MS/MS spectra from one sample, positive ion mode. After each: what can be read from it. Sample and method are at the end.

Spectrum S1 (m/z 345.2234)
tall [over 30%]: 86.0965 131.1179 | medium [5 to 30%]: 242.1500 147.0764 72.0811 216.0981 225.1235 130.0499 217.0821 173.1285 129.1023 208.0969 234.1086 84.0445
C14H29N6O4+; most likely C14H28N6O4 as [M+H]+. No structure assigned. A better scan would help confirm this. (p = 0.85). RT = 0.8 min.
Peak formulas, by exact mass: 242.1500: C11H20N3O3+ | 225.1235: C11H17N2O3+ | 216.0981: C8H14N3O4+ | 208.0969: C11H14NO3+ | 173.1285: C8H17N2O2+ | 147.0764: C5H11N2O3+ | 131.1179: C6H15N2O+ | 130.0499: C5H8NO3+ | 129.1023: C6H13N2O+ | 86.0965: C5H12N+ | 84.0445: C4H6NO+ | 72.0811: C4H10N+

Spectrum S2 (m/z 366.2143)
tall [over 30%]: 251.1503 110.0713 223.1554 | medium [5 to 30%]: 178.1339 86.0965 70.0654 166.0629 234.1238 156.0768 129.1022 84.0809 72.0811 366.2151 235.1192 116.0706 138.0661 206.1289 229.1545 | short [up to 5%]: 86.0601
C17H28N5O4+; most likely C17H27N5O4 as [M+H]+. No structure assigned. Class: Carboxylic acids and derivatives. (p = 0.98). RT = 0.9 min.
Chance of each structure for C17H27N5O4 [M+H]+: 17% CCC(C)C(NC(=O)C(N)Cc1cnc[nH]1)C(=O)N1CCCC1C(=O)O | 16% CC(C)CC(NC(=O)C(N)Cc1cnc[nH]1)C(=O)N1CCCC1C(=O)O | 67% not listed
Peak formulas, by exact mass: 366.2151: C17H28N5O4+ (precursor) | 251.1503: C12H19N4O2+ | 235.1192: C11H15N4O2+ | 234.1238: C12H16N3O2+ | 229.1545: C11H21N2O3+ | 223.1554: C11H19N4O+ | 206.1289: C11H16N3O+ | 178.1339: C10H16N3+ | 166.0629: C9H10O3+• | 156.0768: C6H10N3O2+ | 138.0661: C6H8N3O+ | 129.1022: C6H13N2O+ | 116.0706: C5H10NO2+ | 110.0713: C5H8N3+ | 86.0965: C5H12N+ | 86.0601: C4H8NO+ | 84.0809: C5H10N+ | 72.0811: C4H10N+ | 70.0654: C4H8N+

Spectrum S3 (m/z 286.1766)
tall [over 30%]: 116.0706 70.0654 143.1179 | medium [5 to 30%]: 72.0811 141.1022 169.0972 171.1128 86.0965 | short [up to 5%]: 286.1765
Tentatively Ala-Val-Pro, CC(N)C(=O)NC(C(=O)N1CCCC1C(=O)O)C(C)C or a related isomer (C13H23N3O4, [M+H]+). Class: Carboxylic acids and derivatives. (p = 0.51). RT = 1.0 min.
Chance of each structure for C13H23N3O4 [M+H]+: 51% Ala-Val-Pro, CC(N)C(=O)NC(C(=O)N1CCCC1C(=O)O)C(C)C | 4% Val-Ala-Pro, CC(NC(=O)C(N)C(C)C)C(=O)N1CCCC1C(=O)O | 4% CC(C)CC(N)C(=O)NCC(=O)N1CCCC1C(=O)O | 41% not listed
Peak formulas, by exact mass: 286.1765: C13H24N3O4+ (precursor) | 171.1128: C8H15N2O2+ | 169.0972: C8H13N2O2+ | 143.1179: C7H15N2O+ | 141.1022: C7H13N2O+ | 116.0706: C5H10NO2+ | 86.0965: C5H12N+ | 72.0811: C4H10N+ | 70.0654: C4H8N+

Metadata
Acquired on: Q Exactive
Preparation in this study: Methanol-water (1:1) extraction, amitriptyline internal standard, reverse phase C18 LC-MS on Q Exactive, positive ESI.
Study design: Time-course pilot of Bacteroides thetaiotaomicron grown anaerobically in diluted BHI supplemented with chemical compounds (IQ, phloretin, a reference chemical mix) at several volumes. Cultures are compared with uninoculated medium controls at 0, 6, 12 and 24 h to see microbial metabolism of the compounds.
Run type: medium control
Time: 12 h
Treatment: none (BHI only)
Extract: methanol-water (1:1)
Setting: anaerobic
Method: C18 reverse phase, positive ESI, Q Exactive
Medium: diluted BHI
Study: Bacteroides thetaiotaomicron
Keywords: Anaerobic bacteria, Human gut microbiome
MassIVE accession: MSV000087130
